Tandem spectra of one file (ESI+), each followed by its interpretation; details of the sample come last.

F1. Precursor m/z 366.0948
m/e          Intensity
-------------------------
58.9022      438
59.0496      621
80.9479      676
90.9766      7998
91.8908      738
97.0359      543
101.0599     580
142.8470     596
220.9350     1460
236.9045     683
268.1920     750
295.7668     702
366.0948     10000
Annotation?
Best ion formula, uncertain: C18H17NNaO6+. Another ion of the same compound would help confirm this. Retention 3.5 min.

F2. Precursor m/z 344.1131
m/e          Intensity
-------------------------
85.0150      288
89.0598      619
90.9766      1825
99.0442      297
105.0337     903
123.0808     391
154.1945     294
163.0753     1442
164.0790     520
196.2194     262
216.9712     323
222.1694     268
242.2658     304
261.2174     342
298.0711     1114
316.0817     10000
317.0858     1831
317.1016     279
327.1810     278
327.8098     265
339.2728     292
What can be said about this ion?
Precursor loses C2H4 to 316.0817, C2H6O to 298.0711. Fragments: 316.0817 C16H14NO6+, 163.0753 C10H11O2+. C18H18NO6+; most likely C18H17NO6 as [M+H]+. No structure assigned. Retention 3.5 min.

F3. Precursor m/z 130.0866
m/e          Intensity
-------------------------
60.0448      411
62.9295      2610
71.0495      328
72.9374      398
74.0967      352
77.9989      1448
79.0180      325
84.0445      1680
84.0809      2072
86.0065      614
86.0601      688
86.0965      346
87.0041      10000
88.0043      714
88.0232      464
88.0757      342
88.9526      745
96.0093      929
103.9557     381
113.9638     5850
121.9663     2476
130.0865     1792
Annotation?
Precursor loses CH2O2 to 84.0809, C2H6O to 84.0445. Main product ions: 86.0601 C4H8NO+, 84.0809 C5H10N+, 84.0445 C4H6NO+, 60.0448 C2H6NO+. C6H12NO2+; most likely C6H11NO2 as [M+H]+. No structure assigned. Some main peaks are unassigned, so the spectrum may be mixed. Retention 3.5 min.

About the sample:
Mass spectrometer: Q Exactive
Study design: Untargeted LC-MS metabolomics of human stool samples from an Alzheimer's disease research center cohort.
Run type: pooled QC
Title: U19 Stanford ADRC Samples
Keywords: metabolomics, stool samples
